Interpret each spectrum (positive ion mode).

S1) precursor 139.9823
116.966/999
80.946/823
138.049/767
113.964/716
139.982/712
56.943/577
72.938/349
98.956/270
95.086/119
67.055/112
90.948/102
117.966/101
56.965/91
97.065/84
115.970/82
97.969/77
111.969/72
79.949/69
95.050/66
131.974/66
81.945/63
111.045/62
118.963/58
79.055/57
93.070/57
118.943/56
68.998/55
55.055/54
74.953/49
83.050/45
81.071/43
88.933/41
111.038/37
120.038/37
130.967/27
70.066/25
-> Reads as inorganic or metal-containing ion. Confidence 0.80. RT 101 s.

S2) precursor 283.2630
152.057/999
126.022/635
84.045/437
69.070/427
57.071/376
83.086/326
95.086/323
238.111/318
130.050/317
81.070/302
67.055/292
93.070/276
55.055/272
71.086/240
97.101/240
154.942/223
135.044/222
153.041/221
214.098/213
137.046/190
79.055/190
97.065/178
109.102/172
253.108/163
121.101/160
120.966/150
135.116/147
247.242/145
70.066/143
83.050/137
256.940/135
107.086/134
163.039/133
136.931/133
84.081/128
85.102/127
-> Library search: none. No formula scored well. Small ions: 109.102 C8H13+, 97.101 C7H13+, 97.065 C6H9O+, 95.086 C7H11+, 85.102 C6H13+, 83.086 C6H11+, 83.050 C5H7O+, 81.070 C6H9+, 79.055 C6H7+, 71.086 C5H11+, 70.066 C4H8N+, 69.070 C5H9+, 67.055 C5H7+, 57.071 C4H9+, 55.055 C4H7+. RT 104 s.

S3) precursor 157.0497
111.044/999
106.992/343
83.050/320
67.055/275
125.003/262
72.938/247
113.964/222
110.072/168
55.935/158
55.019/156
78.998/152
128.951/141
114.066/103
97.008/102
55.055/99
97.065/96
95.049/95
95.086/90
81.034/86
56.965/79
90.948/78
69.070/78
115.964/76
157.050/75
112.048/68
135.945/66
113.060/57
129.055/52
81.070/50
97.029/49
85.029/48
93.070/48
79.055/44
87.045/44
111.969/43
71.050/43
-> Ion C7H9O4+, likely [M+H]+ of C7H8O4; structure open. Some main peaks are unassigned, so the spectrum may be mixed. RT 99 s.

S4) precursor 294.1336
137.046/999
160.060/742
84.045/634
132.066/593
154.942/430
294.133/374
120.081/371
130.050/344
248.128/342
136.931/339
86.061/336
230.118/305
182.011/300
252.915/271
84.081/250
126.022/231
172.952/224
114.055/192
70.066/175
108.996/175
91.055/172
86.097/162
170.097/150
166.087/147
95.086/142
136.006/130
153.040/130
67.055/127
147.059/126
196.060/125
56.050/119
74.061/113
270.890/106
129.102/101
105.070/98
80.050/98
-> Ion formula probably C15H20NO5+. Confidence 0.82. RT 103 s.
Peaks:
- 294.133 C15H20NO5+ (precursor)
- 248.128 C14H18NO3+ (CH2O2 lost)
- 230.118 C14H16NO2+ (CH2O2 + H2O lost)
- 170.097 C12H12N+
- 166.087 C9H12NO2+
- 160.060 C6H10NO4+
- 137.046 C4H9O5+
- 132.066 C5H10NO3+
- 130.050 C5H8NO3+
- 120.081 C8H10N+
- 114.055 C5H8NO2+
- 105.070 C8H9+
- 95.086 C7H11+
- 91.055 C7H7+
- 86.097 C5H12N+
- 86.061 C4H8NO+
- 84.081 C5H10N+
- 84.045 C4H6NO+
- 80.050 C5H6N+
- 74.061 C3H8NO+
- 70.066 C4H8N+
- 67.055 C5H7+
- 56.050 C3H6N+

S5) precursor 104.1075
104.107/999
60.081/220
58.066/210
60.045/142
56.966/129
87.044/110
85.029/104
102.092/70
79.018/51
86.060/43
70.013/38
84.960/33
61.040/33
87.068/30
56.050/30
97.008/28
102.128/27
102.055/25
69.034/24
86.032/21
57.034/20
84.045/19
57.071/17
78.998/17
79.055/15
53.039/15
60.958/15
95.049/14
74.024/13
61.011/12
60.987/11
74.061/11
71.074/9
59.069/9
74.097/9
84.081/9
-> Ion formula probably C5H14NO+. RT 101 s.

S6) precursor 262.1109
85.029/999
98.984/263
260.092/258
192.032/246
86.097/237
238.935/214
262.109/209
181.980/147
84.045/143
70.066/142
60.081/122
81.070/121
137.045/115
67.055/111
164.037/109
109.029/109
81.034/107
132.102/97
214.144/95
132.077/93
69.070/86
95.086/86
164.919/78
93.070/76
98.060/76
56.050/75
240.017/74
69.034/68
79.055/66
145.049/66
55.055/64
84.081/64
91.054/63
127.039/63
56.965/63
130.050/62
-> Ion formula probably C11H20NO4S+. The call may need more than this one scan. Confidence 0.64. RT 101 s.
Peaks:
- 262.109 C11H20NO4S+ (precursor)
- 214.144 C11H20NO3+ (OS lost)
- 192.032 C6H10NO4S+ (C5H10 lost)
- 145.049 C6H9O4+
- 132.102 C6H14NO2+
- 130.050 C5H8NO3+
- 127.039 C6H7O3+
- 109.029 C6H5O2+
- 98.060 C5H8NO+
- 95.086 C7H11+
- 93.070 C7H9+
- 91.054 C7H7+
- 86.097 C5H12N+
- 85.029 C4H5O2+
- 84.081 C5H10N+
- 84.045 C4H6NO+
- 81.070 C6H9+
- 81.034 C5H5O+
- 79.055 C6H7+
- 70.066 C4H8N+
- 69.070 C5H9+
- 69.034 C4H5O+
- 67.055 C5H7+
- 60.081 C3H10N+
- 56.050 C3H6N+
- 55.055 C4H7+

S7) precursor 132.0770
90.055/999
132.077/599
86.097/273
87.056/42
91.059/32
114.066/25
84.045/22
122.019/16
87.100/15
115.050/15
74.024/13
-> [M+H]+ of C4H9N3O2, probably Creatine, CN(CC(=O)O)C(=N)N. Class: Carboxylic acids and derivatives. Confidence 0.89. RT 100 s.
Peaks:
- 132.077 C4H10N3O2+ (precursor)
- 90.055 C3H8NO2+ (CH2N2 lost)
- 87.056 C3H7N2O+ (CH3NO lost)
Possible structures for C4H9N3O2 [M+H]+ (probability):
- Creatine, CN(CC(=O)O)C(=N)N: 0.89
- none of these: 0.11

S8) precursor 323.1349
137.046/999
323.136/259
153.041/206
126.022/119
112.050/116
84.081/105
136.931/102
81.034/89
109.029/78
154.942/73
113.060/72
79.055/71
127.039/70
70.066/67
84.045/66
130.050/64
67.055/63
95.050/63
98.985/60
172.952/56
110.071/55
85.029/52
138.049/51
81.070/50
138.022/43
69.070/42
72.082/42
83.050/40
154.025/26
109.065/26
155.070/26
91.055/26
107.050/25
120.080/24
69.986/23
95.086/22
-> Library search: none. Formula candidates: C14H19N4O5+ (83% of fragment height). Small ions: 130.050 C5H8NO3+, 113.060 C6H9O2+, 112.050 C4H6N3O+, 110.071 C5H8N3+, 109.029 C6H5O2+, 95.050 C6H7O+, 85.029 C4H5O2+, 84.081 C5H10N+, 84.045 C4H6NO+, 81.070 C6H9+, 81.034 C5H5O+, 79.055 C6H7+, 70.066 C4H8N+, 67.055 C5H7+. RT 106 s.

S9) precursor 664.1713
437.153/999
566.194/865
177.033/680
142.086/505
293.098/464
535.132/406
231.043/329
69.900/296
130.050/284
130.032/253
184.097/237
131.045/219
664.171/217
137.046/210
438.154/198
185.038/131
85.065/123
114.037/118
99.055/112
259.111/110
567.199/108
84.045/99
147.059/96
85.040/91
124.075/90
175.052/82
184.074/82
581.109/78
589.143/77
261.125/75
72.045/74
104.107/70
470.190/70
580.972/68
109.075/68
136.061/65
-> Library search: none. No formula scored well. Losses from the precursor: C5H7NO3 to 535.132. Small ions: 130.050 C5H8NO3+, 104.107 C5H14NO+, 99.055 C4H7N2O+, 85.065 C5H9O+, 85.040 C3H5N2O+, 84.045 C4H6NO+, 72.045 C3H6NO+. RT 104 s.

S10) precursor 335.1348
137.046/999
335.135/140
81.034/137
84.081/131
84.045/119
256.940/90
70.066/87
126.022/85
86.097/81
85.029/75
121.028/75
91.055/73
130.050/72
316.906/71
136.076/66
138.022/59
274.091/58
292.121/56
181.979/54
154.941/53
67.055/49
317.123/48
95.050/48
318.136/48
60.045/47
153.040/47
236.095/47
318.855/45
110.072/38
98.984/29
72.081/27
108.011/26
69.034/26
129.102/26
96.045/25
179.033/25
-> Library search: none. Formula candidates: C15H19N4O5+ (76% of fragment height). The first would be C15H18N4O5 as [M+H]+. If C15H19N4O5+: fragment formulas: 153.040 C5H5N4O2+, 136.076 C8H10NO+, 130.050 C5H8NO3+, 121.028 C7H5O2+, 95.050 C6H7O+, 91.055 C7H7+, 86.097 C5H12N+, 85.029 C4H5O2+, 84.081 C5H10N+, 84.045 C4H6NO+, 81.034 C5H5O+, 70.066 C4H8N+, 67.055 C5H7+, 60.045 C2H6NO+. RT 104 s.

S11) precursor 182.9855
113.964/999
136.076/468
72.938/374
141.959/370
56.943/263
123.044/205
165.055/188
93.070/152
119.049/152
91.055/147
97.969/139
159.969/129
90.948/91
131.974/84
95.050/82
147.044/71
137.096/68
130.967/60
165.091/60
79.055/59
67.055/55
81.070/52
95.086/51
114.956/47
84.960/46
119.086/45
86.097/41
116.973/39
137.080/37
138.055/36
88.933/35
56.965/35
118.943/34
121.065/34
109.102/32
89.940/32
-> Reads as inorganic or metal-containing ion. Confidence 0.80. RT 100 s.

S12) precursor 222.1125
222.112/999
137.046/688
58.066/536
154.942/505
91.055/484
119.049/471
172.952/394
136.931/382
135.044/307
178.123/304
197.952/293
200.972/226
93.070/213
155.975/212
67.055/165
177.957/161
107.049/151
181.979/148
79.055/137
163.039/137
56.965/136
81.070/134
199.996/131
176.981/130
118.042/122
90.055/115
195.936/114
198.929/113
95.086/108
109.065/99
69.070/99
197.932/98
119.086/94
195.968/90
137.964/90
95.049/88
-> Ion formula C12H16NO3+; adduct and structure open. This scan alone may not settle the call. Confidence 0.96. RT 103 s.
Peaks:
- 222.112 C12H16NO3+ (precursor)
- 178.123 C11H16NO+ (CO2 lost)
- 163.039 C9H7O3+ (C3H9N lost)
- 135.044 C8H7O2+ (C4H9NO lost)
- 119.086 C9H11+
- 119.049 C8H7O+
- 118.042 C8H6O+•
- 109.065 C7H9O+
- 107.049 C7H7O+
- 95.086 C7H11+
- 95.049 C6H7O+
- 93.070 C7H9+
- 91.055 C7H7+
- 90.055 C3H8NO2+
- 81.070 C6H9+
- 79.055 C6H7+
- 69.070 C5H9+
- 67.055 C5H7+
- 58.066 C3H8N+

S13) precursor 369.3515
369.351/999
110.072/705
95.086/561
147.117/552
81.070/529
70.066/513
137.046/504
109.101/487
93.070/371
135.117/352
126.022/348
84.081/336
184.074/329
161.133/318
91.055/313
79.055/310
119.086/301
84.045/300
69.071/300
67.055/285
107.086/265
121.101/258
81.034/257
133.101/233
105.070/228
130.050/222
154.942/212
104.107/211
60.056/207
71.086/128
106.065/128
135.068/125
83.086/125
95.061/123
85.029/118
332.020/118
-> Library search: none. No formula scored well. Small ions: 161.133 C12H17+, 147.117 C11H15+, 135.117 C10H15+, 133.101 C10H13+, 130.050 C5H8NO3+, 121.101 C9H13+, 119.086 C9H11+, 110.072 C5H8N3+, 109.101 C8H13+, 107.086 C8H11+, 106.065 C7H8N+, 105.070 C8H9+, 104.107 C5H14NO+, 95.086 C7H11+, 95.061 C5H7N2+, 93.070 C7H9+, 91.055 C7H7+, 85.029 C4H5O2+, 84.081 C5H10N+, 84.045 C4H6NO+, 83.086 C6H11+, 81.070 C6H9+, 81.034 C5H5O+, 79.055 C6H7+, 71.086 C5H11+, 70.066 C4H8N+, 69.071 C5H9+, 67.055 C5H7+. RT 104 s.

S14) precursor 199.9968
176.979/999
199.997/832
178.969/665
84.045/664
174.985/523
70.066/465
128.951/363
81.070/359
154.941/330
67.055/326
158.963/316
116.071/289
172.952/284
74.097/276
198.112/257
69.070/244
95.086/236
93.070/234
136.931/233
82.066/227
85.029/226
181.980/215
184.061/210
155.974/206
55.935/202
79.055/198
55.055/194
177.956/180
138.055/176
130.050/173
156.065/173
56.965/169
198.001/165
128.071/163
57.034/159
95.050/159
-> Probably not a sample metabolite as such: iron adduct ion, FeC2H9N4O2Na+. This scan alone may not settle the call. Confidence 0.91. RT 99 s.

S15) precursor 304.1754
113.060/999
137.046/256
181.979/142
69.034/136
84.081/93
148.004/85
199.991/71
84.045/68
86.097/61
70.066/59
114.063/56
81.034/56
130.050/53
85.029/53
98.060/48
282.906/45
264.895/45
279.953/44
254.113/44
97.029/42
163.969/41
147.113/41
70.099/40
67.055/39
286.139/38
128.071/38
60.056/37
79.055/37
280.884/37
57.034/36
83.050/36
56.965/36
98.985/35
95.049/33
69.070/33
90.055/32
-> Ion formula C14H26NO6+; adduct and structure open. This scan alone may not settle the call. Confidence 0.91. RT 103 s.
Peaks:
- 137.046 C4H9O5+
- 130.050 C5H8NO3+
- 113.060 C6H9O2+
- 98.060 C5H8NO+
- 97.029 C5H5O2+
- 86.097 C5H12N+
- 85.029 C4H5O2+
- 84.081 C5H10N+
- 84.045 C4H6NO+
- 81.034 C5H5O+
- 70.066 C4H8N+
- 69.034 C4H5O+

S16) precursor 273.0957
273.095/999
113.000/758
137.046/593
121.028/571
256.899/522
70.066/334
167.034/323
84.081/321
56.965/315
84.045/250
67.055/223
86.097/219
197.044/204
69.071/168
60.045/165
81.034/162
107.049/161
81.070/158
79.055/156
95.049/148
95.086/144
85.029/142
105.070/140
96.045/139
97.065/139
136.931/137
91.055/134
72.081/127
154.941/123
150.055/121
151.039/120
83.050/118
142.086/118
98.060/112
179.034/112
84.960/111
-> Ion formula probably C11H14N4NaO3+. Another ion of the same compound would help confirm this. Confidence 0.56. RT 104 s.
Peaks:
- 273.095 C11H14N4NaO3+ (precursor)
- 197.044 C8H6N4NaO+ (C3H8O2 lost)
- 167.034 C7H4N4Na+
- 151.039 C8H7O3+
- 150.055 C8H8NO2+
- 142.086 C7H12NO2+
- 137.046 C5H5N4O+
- 121.028 C7H5O2+
- 107.049 C7H7O+
- 105.070 C8H9+
- 98.060 C5H8NO+
- 97.065 C6H9O+
- 96.045 C5H6NO+
- 95.086 C7H11+
- 95.049 C6H7O+
- 91.055 C7H7+
- 86.097 C5H12N+
- 85.029 C4H5O2+
- 84.081 C5H10N+
- 84.045 C4H6NO+
- 83.050 C5H7O+
- 81.070 C6H9+
- 81.034 C5H5O+
- 79.055 C6H7+
- 72.081 C4H10N+
- 70.066 C4H8N+
- 69.071 C5H9+
- 67.055 C5H7+
- 60.045 C2H6NO+

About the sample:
Organism: Mus musculus
Mass spectrometer: Q Exactive
Preparation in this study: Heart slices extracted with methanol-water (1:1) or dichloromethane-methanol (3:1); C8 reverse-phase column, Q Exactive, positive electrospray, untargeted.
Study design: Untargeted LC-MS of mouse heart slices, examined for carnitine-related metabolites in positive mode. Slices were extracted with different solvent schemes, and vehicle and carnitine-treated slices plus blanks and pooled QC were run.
Extract: methanol-water (1:1)
Method: C8 column, positive mode, Q Exactive
Latitude and longitude as deposited: 35.19 N, 97.44 W
Material: heart slices
Study: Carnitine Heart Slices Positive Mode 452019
